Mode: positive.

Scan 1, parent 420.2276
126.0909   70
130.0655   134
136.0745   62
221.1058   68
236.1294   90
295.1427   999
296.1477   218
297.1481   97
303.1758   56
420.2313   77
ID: C25H30N3O3+; most likely C25H29N3O3 as [M+H]+. No structure assigned. A better scan would help confirm this. RT 319 s.
Peaks: 126.0909 C7H12NO+; 130.0655 C9H8N+; 136.0745 C8H10NO+; 221.1058 C15H13N2+; 236.1294 C13H18NO3+; 295.1427 C18H19N2O2+; 303.1758 C22H23O+; 420.2313 C25H30N3O3+ (precursor)

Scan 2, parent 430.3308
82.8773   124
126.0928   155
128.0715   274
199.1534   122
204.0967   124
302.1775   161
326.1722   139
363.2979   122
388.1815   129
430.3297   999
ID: Ion formula probably C27H44NO3+. Much of the strong signal is not assigned to this ion. RT 327 s.

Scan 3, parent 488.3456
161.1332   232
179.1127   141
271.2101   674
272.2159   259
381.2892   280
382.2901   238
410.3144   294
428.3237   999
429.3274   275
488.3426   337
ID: Mass differences fit C2H4O2 to 428.3237. By mass alone: 161.1332 C12H17+. RT 390 s.

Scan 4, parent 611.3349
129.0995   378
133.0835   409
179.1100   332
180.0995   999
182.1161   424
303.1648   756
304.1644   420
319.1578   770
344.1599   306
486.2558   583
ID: Unassigned. RT 349 s.

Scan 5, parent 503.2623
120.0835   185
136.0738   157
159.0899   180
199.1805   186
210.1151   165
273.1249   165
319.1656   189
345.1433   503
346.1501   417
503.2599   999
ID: Unassigned. RT 328 s.

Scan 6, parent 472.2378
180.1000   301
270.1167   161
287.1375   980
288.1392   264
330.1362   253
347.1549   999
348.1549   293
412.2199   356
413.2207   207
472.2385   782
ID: Mass differences fit C2H4O2 to 412.2199. RT 347 s.

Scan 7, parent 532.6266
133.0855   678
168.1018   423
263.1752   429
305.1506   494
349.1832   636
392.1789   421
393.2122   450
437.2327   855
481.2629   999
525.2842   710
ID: Unassigned. RT 315 s.

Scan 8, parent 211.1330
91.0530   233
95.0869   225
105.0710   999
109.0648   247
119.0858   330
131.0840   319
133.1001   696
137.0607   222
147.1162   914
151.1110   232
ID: C12H19O3+; most likely C12H18O3 as [M+H]+. No structure assigned. RT 428 s.
Possible structures for C12H18O3 [M+H]+ (probability): Jasmonic acid, CCC=CCC1C(=O)CCC1CC(=O)O 0.16; something else 0.84
Peaks: 91.0530 C7H7+; 95.0869 C7H11+; 105.0710 C8H9+; 109.0648 C7H9O+; 119.0858 C9H11+ (C3H8O3 lost); 133.1001 C10H13+ (C2H6O3 lost); 137.0607 C8H9O2+ (C4H10O lost); 147.1162 C11H15+ (CH2O2 + H2O lost); 151.1110 C10H15O+ (C2H4O2 lost)

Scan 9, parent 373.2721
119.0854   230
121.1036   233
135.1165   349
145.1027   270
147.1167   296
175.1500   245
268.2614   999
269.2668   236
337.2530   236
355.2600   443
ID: Composition C24H37O3+; not identified further. A better scan would help confirm this. Much of the strong signal is not assigned to this ion. RT 488 s.

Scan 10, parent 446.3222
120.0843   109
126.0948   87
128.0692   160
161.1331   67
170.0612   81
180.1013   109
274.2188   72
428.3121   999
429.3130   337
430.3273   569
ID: Composition C27H44NO4+; not identified further. A better scan would help confirm this. RT 341 s.

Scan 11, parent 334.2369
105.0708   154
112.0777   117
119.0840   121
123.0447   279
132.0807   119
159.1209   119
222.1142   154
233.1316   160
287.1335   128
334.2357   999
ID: Ion formula probably C20H32NO3+. RT 479 s.

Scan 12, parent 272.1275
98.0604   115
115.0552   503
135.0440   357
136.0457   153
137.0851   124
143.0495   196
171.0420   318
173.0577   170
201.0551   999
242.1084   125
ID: [M+H]+ of C16H17NO3; best candidate, uncertain: Piperyline, O=C(C=CC=Cc1ccc2c(c1)OCO2)N1CCCC1. Class: Benzodioxoles. RT 415 s.
Possible structures for C16H17NO3 [M+H]+ (probability): Piperyline, O=C(C=CC=Cc1ccc2c(c1)OCO2)N1CCCC1 0.58; something else 0.42
Peaks: 98.0604 C5H8NO+; 115.0552 C9H7+; 135.0440 C8H7O2+; 143.0495 C10H7O+; 201.0551 C12H9O3+ (C4H9N lost)

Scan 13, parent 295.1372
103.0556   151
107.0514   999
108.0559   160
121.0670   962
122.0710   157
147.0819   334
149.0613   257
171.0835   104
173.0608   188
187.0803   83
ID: Tentative formulas, best first: C16H23O3S+, score 0.10. RT 405 s.

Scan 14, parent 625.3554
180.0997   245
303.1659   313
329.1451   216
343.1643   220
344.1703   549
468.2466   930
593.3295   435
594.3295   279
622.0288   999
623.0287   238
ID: C34H49N4O7+; most likely C34H48N4O7 as [M+H]+. No structure assigned. RT 339 s.
Peaks: 303.1659 C12H23N4O5+; 329.1451 C13H21N4O6+; 344.1703 C16H26NO7+; 468.2466 C26H34N3O5+; 593.3295 C33H45N4O6+ (CH4O lost)

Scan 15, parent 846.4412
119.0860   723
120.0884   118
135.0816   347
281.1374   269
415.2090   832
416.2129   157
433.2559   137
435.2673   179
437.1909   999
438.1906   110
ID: Ion formula probably C48H64NO12+. Another ion of the same compound would help confirm this. RT 487 s.
Peaks: 119.0860 C9H11+; 135.0816 C9H11O+; 281.1374 C15H21O5+; 435.2673 C32H35O+; 437.1909 C33H25O+; 438.1906 C25H28NO6+

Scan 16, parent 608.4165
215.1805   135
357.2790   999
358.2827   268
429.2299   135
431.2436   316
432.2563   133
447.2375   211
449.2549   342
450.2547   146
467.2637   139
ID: Unknown. RT 505 s.

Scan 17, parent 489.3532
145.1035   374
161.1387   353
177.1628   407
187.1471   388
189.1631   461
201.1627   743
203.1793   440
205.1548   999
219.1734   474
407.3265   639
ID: Ion formula probably C30H49O5+. Much of the strong signal is not assigned to this ion. RT 452 s.

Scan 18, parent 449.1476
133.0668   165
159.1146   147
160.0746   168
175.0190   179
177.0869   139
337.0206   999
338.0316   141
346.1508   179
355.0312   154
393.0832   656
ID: Unassigned. RT 435 s.

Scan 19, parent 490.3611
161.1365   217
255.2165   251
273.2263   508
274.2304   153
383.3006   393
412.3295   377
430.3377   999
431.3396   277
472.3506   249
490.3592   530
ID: Mass differences fit H2O to 472.3506. RT 368 s.

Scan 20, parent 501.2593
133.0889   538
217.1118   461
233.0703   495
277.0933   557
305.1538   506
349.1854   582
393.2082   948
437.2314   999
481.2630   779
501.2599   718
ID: Ion formula probably C23H43NaO8P+. Another ion of the same compound would help confirm this. RT 308 s.

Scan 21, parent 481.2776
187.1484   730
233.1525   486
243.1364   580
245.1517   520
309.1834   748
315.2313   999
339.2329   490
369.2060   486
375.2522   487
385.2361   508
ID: Ion formula probably C26H41O8+. RT 324 s.
Peaks: 187.1484 C14H19+; 233.1525 C15H21O2+; 243.1364 C16H19O2+; 245.1517 C16H21O2+; 315.2313 C21H31O2+; 339.2329 C23H31O2+; 369.2060 C23H29O4+; 375.2522 C23H35O4+; 385.2361 C24H33O4+ (C2H8O4 lost)

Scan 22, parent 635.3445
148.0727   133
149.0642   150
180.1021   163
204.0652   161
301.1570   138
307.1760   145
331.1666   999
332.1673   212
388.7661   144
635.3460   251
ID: C33H48N4NaO7+; most likely C33H48N4O7 as [M+Na]+. No structure assigned. A better scan would help confirm this. RT 379 s.
Peaks: 180.1021 C10H14NO2+; 204.0652 C11H10NO3+; 635.3460 C33H48N4NaO7+ (precursor)

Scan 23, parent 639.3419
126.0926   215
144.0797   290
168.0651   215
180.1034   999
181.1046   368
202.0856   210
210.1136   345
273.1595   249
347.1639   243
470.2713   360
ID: Ion formula probably C34H47N4O8+. A better scan would help confirm this. RT 383 s.
Peaks: 126.0926 C7H12NO+; 144.0797 C10H10N+; 168.0651 C8H10NO3+; 180.1034 C10H14NO2+; 202.0856 C12H12NO2+; 210.1136 C11H16NO3+; 273.1595 C16H21N2O2+; 347.1639 C23H23O3+

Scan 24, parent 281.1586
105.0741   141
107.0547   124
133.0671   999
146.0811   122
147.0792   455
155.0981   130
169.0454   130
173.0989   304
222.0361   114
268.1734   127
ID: By mass alone: 146.0811 C6H12NO3+. RT 373 s.

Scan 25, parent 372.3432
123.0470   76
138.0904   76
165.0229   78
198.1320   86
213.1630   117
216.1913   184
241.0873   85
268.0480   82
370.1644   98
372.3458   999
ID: Ion formula probably C22H46NO3+. A better scan would help confirm this. RT 353 s.

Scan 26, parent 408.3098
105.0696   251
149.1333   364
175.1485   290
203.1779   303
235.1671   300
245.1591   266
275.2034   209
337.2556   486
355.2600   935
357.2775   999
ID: C24H42NO4+; most likely C24H38O4 as [M+NH4]+. No structure assigned. RT 510 s.

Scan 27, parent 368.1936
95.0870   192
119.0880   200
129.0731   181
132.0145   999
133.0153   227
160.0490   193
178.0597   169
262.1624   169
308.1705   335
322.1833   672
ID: By mass alone: 95.0870 C7H11+. RT 393 s.

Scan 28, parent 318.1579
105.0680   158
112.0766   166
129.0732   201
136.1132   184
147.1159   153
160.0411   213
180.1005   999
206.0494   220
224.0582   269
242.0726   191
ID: By mass alone: 136.1132 C9H14N+. RT 449 s.

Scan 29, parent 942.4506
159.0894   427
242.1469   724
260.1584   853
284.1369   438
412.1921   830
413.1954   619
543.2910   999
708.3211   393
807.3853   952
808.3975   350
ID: Unassigned. RT 342 s.

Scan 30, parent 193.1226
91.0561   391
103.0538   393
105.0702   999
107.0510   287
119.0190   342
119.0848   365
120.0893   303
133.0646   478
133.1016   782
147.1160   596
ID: C12H17O2+; most likely C12H16O2 as [M+H]+. No structure assigned. Much of the strong signal is not assigned to this ion. RT 427 s.

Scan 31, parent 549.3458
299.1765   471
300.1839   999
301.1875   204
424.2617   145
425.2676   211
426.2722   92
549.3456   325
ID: Ion formula probably C32H45N4O4+. A better scan would help confirm this. RT 361 s.
Peaks: 299.1765 C18H23N2O2+; 425.2676 C27H37O4+

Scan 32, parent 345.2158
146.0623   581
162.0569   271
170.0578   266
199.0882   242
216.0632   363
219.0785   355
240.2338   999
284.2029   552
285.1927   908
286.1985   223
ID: Ion formula probably C20H29N2O3+. A better scan would help confirm this. Much of the strong signal is not assigned to this ion. RT 437 s.

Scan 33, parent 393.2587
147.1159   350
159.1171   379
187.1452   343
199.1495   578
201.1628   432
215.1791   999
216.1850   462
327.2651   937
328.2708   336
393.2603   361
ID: Ion formula probably C21H38NaO5+. RT 443 s.
Peaks: 159.1171 C12H15+; 199.1495 C15H19+; 393.2603 C21H38NaO5+ (precursor)

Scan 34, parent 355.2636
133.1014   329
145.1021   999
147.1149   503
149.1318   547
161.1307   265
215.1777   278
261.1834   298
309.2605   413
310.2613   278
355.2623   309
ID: Composition C24H35O2+; not identified further. Possibly formed in the source. Much of the strong signal is not assigned to this ion. RT 473 s.

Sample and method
Species: Homo sapiens
Mass spectrometer: maXis
Study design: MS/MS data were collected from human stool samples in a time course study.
Material: stool
Method: maXis instrument, MS/MS
Study: Human Stool Study from Human Stool
Tags: Human, Time Course, Stool
